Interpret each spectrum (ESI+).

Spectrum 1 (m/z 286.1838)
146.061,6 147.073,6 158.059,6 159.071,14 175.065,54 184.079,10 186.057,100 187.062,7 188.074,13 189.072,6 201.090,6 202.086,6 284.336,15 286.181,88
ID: Probably not a sample metabolite as such: calcium adduct ion, CaC17H28N+. Estimated probability 0.58. tR 348 s.

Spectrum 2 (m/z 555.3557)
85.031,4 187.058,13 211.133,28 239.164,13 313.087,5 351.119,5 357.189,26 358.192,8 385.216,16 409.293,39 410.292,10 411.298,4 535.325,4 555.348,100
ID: Tentatively CCCCCCCCCC(CC(=O)O)OC(=O)CC(CCCCCCC)OC1OC(C)C(O)C(O)C1O or a related isomer (C28H52O9, [M+Na]+). Likely class: Fatty Acyls. Estimated probability 0.51. tR 343 s.
Possible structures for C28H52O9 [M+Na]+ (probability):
- CCCCCCCCCC(CC(=O)O)OC(=O)CC(CCCCCCC)OC1OC(C)C(O)C(O)C1O, p=0.40
- CCCCCCCCCC(CC(=O)OC(CCCCCCC)CC(=O)O)OC1OC(C)C(O)C(O)C1O, p=0.15
- something else, p=0.45
Peak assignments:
- 187.058: C6H12NaO5+
- 313.087: C12H18NaO8+
- 385.216: C18H34NaO7+ (C10H18O2 lost)
- 409.293: C22H42NaO5+ (C6H10O4 lost)
- 555.348: C28H52NaO9+ (precursor)

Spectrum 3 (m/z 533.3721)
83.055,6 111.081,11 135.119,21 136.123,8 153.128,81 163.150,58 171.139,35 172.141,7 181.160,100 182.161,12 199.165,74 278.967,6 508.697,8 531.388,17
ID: Ion C28H53O9+, likely [M+H]+ of C28H52O9; structure open. Likely class: Fatty Acyls. Estimated probability 0.95. tR 342 s.
Possible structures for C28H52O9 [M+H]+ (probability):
- CCCCCCCCCC(CC(=O)O)OC(=O)CC(CCCCCCC)OC1OC(C)C(O)C(O)C1O, p=0.30
- CCCCCCCCCC(CC(=O)OC(CCCCCCC)CC(=O)O)OC1OC(C)C(O)C(O)C1O, p=0.25
- something else, p=0.45
Peak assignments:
- 111.081: C7H11O+
- 153.128: C10H17O+
- 163.150: C12H19+
- 171.139: C10H19O2+
- 181.160: C12H21O+

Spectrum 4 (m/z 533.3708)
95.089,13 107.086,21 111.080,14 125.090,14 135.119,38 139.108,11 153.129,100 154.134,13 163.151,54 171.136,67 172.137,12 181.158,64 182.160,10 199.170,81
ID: Tentatively CCCCCCCCCC(CC(=O)OC(CCCCCCC)CC(=O)O)OC1OC(C)C(O)C(O)C1O or a related isomer (C28H52O9, [M+H]+). Likely class: Fatty Acyls. This scan alone may not settle the call. Estimated probability 0.52. tR 348 s.
Possible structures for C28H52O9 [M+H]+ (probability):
- CCCCCCCCCC(CC(=O)OC(CCCCCCC)CC(=O)O)OC1OC(C)C(O)C(O)C1O, p=0.24
- CCCCCCCCCC(CC(=O)O)OC(=O)CC(CCCCCCC)OC1OC(C)C(O)C(O)C1O, p=0.17
- something else, p=0.59
Peak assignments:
- 107.086: C8H11+
- 111.080: C7H11O+
- 153.129: C10H17O+
- 181.158: C12H21O+
- 199.170: C12H23O2+

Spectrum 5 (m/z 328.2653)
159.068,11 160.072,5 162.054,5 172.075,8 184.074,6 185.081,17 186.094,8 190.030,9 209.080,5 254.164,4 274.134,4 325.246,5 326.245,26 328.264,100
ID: Best ion formula, uncertain: C22H34NO+. This scan alone may not settle the call. tR 348 s.

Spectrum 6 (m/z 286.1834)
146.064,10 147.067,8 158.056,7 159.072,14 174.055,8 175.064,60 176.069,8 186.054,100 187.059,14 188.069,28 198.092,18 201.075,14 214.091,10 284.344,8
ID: Probably not a sample metabolite as such: calcium adduct ion, CaC15H29NNa+. Estimated probability 0.79. tR 346 s.

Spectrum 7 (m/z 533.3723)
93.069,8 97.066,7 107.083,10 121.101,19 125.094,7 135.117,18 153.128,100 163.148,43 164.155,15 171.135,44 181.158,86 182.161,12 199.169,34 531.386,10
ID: Ion C28H53O9+, likely [M+H]+ of C28H52O9; structure open. Likely class: Fatty Acyls. Estimated probability 0.97. tR 344 s.
Possible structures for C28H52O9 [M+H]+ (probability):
- CCCCCCCCCC(CC(=O)O)OC(=O)CC(CCCCCCC)OC1OC(C)C(O)C(O)C1O, p=0.30
- CCCCCCCCCC(CC(=O)OC(CCCCCCC)CC(=O)O)OC1OC(C)C(O)C(O)C1O, p=0.25
- something else, p=0.45
Peak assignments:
- 93.069: C7H9+
- 97.066: C6H9O+
- 121.101: C9H13+
- 125.094: C8H13O+
- 135.117: C10H15+
- 153.128: C10H17O+
- 163.148: C12H19+
- 181.158: C12H21O+
- 199.169: C12H23O2+

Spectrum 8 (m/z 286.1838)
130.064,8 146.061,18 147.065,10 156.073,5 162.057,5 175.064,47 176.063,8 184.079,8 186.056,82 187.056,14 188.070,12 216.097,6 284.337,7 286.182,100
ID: Best ion formula, uncertain: C18H24NO2+. This scan alone may not settle the call. Estimated probability 0.65. tR 350 s.
Possible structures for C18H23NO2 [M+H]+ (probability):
- 1-hydroxy-2-(non-1-en-1-yl)quinolin-4-one, CCCCCCCC=Cc1cc(=O)c2ccccc2n1O, p=0.20
- CCCCCCCC=Cc1[nH]c2ccccc2c(=O)c1O (in silico), p=0.04
- something else, p=0.76
Peak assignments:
- 130.064: C9H8N+ (C9H16O2 lost)
- 146.061: C9H8NO+ (C9H16O lost)
- 162.057: C9H8NO2+ (C9H16 lost)
- 186.056: C11H8NO2+ (C7H16 lost)
- 188.070: C11H10NO2+ (C7H14 lost)
- 286.182: C18H24NO2+ (precursor)

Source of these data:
Organism or sample type: Pseudomonas aeruginosa
Instrument: microTOF LC
Extract: ethyl acetate/methanol
Genotype: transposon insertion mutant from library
Strain: PA14
Project: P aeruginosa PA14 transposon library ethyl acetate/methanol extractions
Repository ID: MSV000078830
